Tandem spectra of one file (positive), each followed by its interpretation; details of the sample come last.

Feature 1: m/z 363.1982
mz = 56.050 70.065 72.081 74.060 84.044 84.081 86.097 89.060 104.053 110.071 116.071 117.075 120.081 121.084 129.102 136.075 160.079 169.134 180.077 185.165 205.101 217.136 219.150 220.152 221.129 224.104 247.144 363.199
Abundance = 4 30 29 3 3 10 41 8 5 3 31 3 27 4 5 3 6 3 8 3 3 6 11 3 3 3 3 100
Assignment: Small ions: 129.102 C6H13N2O+, 120.081 C8H10N+, 116.071 C5H10NO2+, 110.071 C5H8N3+, 89.060 C4H9O2+, 86.097 C5H12N+, 84.081 C5H10N+, 84.044 C4H6NO+, 74.060 C3H8NO+, 72.081 C4H10N+, 70.065 C4H8N+, 56.050 C3H6N+. Formula candidates: C13H27N6O6+ (score 0.21, explains 78%). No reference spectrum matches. Retention 157 s.

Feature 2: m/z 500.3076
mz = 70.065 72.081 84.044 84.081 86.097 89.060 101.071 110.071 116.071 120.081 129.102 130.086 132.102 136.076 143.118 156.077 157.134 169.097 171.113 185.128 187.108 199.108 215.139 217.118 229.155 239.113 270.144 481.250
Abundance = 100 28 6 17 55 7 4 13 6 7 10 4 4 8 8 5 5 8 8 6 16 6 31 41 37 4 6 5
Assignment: Ion C23H42N5O7+, likely [M+H]+ of C23H41N5O7; structure open. (p = 0.83). Retention 158 s.
Peak formulas, by exact mass: 70.065 = C4H8N+ | 72.081 = C4H10N+ | 84.044 = C4H6NO+ | 84.081 = C5H10N+ | 86.097 = C5H12N+ | 89.060 = C4H9O2+ | 101.071 = C4H9N2O+ | 110.071 = C5H8N3+ | 116.071 = C5H10NO2+ | 120.081 = C8H10N+ | 129.102 = C6H13N2O+ | 136.076 = C8H10NO+ | 143.118 = C7H15N2O+ | 156.077 = C6H10N3O2+ | 157.134 = C8H17N2O+ | 169.097 = C8H13N2O2+ | 171.113 = C8H15N2O2+ | 185.128 = C9H17N2O2+ | 187.108 = C8H15N2O3+ | 199.108 = C9H15N2O3+ | 215.139 = C10H19N2O3+ | 217.118 = C9H17N2O4+ | 229.155 = C11H21N2O3+ | 270.144 = C12H20N3O4+

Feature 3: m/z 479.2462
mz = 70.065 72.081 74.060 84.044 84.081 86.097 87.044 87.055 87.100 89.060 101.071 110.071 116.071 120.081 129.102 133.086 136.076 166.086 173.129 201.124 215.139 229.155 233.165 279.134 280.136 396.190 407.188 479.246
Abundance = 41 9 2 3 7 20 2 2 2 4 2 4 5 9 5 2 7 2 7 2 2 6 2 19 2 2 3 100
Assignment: Ion C21H36N4NaO7+, likely [M+Na]+ of C21H36N4O7; structure open. Another ion of the same compound would help confirm this. (p = 0.84). Retention 158 s.
Peak formulas, by exact mass: 70.065 = C4H8N+ | 72.081 = C4H10N+ | 74.060 = C3H8NO+ | 84.044 = C4H6NO+ | 84.081 = C5H10N+ | 86.097 = C5H12N+ | 87.044 = C4H7O2+ | 87.055 = C3H7N2O+ | 89.060 = C4H9O2+ | 101.071 = C4H9N2O+ | 110.071 = C5H8N3+ | 116.071 = C5H10NO2+ | 120.081 = C8H10N+ | 129.102 = C6H13N2O+ | 136.076 = C8H10NO+ | 166.086 = C9H12NO2+ | 173.129 = C8H17N2O2+ | 215.139 = C10H19N2O3+ | 229.155 = C11H21N2O3+ | 233.165 = C14H21N2O+ | 279.134 = C14H19N2O4+ | 479.246 = precursor

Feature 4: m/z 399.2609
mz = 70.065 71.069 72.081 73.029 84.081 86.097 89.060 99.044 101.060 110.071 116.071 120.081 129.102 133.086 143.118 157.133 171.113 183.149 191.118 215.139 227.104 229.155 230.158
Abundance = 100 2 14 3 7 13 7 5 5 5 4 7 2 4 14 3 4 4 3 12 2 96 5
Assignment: [M+H]+ of C19H34N4O5; a weak lead is CCC(C)C(NC(=O)C1CCCN1C(=O)C(NC(=O)C(C)N)C(C)C)C(=O)O or something close to it. (p = 0.52). Retention 156 s.
Ranked candidates for C19H34N4O5 [M+H]+: CCC(C)C(NC(=O)C1CCCN1C(=O)C(NC(=O)C(C)N)C(C)C)C(=O)O: 0.19 | CC(C)CC(NC(=O)C1CCCN1C(=O)C(NC(=O)C(C)N)C(C)C)C(=O)O (in silico): 0.03 | none of these: 0.78
Peak formulas, by exact mass: 70.065 = C4H8N+ | 72.081 = C4H10N+ | 84.081 = C5H10N+ | 86.097 = C5H12N+ | 99.044 = C5H7O2+ | 101.060 = C5H9O2+ | 110.071 = C5H8N3+ | 116.071 = C5H10NO2+ | 120.081 = C8H10N+ | 143.118 = C7H15N2O+ | 215.139 = C10H19N2O3+ loss of C9H16N2O2 | 229.155 = C11H21N2O3+ loss of C8H14N2O2

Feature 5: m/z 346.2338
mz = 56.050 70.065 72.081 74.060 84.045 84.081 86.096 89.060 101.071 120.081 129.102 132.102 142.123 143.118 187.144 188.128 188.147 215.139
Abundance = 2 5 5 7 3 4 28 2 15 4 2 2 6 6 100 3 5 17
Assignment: [M+H]+ of C16H31N3O5; a weak lead is Thr-Leu-Ile, CCC(C)C(NC(=O)C(CC(C)C)NC(=O)C(N)C(C)O)C(=O)O or something close to it. Likely class: Polypeptides. (p = 0.52). Retention 159 s.
Ranked candidates for C16H31N3O5 [M+H]+: Thr-Ile-Ile, CCC(C)C(NC(=O)C(NC(=O)C(N)C(C)O)C(C)CC)C(=O)O: 0.13 | Thr-Ile-Leu, CCC(C)C(NC(=O)C(N)C(C)O)C(=O)NC(CC(C)C)C(=O)O: 0.07 | Thr-Leu-Ile, CCC(C)C(NC(=O)C(CC(C)C)NC(=O)C(N)C(C)O)C(=O)O: 0.05 | none of these: 0.75
Peak formulas, by exact mass: 70.065 = C4H8N+ | 72.081 = C4H10N+ | 74.060 = C3H8NO+ | 84.081 = C5H10N+ | 86.096 = C5H12N+ | 101.071 = C4H9N2O+ | 142.123 = C8H16NO+ | 143.118 = C7H15N2O+ | 187.144 = C9H19N2O2+ loss of C7H13NO3 | 215.139 = C10H19N2O3+ loss of C6H13NO2

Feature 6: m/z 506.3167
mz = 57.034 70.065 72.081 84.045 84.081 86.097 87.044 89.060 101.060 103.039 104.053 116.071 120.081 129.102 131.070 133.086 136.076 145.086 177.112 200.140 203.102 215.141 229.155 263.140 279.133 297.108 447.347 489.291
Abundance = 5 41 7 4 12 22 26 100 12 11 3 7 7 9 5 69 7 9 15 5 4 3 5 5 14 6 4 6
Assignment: Best ion formula, uncertain: C21H48NO12+. (p = 0.68). Retention 158 s.
Peak formulas, by exact mass: 57.034 = C3H5O+ | 87.044 = C4H7O2+ | 89.060 = C4H9O2+ | 101.060 = C5H9O2+ | 103.039 = C4H7O3+ | 131.070 = C6H11O3+ | 145.086 = C7H13O3+ | 177.112 = C8H17O4+ | 489.291 = C21H45O12+ loss of NH3

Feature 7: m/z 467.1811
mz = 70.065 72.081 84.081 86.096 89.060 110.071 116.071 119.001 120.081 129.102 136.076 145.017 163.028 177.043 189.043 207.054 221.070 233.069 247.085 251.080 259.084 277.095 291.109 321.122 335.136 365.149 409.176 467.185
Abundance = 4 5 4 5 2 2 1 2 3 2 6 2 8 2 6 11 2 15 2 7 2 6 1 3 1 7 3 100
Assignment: Small ions: 136.076 C8H10NO+, 129.102 C6H13N2O+, 120.081 C8H10N+, 116.071 C5H10NO2+, 110.071 C5H8N3+, 89.060 C4H9O2+, 86.096 C5H12N+, 84.081 C5H10N+, 72.081 C4H10N+, 70.065 C4H8N+. Formula: undetermined. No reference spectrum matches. Retention 156 s.

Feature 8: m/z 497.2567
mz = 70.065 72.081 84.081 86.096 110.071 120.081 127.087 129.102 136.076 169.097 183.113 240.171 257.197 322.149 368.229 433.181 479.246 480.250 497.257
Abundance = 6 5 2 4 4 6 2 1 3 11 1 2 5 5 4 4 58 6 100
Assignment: [M+Na]+ of C20H42O12; a weak lead is OCCOCCOCCOCCOCCOOCCOCCOCCOCCOCCO or something close to it. Likely class: Organooxygen compounds. Another ion of the same compound would help confirm this. (p = 0.52). Retention 157 s.
Peak formulas, by exact mass: 479.246 = C20H40NaO11+ loss of H2O | 497.257 = precursor

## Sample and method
Sample origin: Homo sapiens
Mass spectrometer: Q Exactive
Study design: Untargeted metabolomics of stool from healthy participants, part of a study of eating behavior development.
Sample: extract: ethanol-water (9:1); clinical group: healthy; material: stool; method: C18 RP-UHPLC, Q Exactive, positive mode
Dataset: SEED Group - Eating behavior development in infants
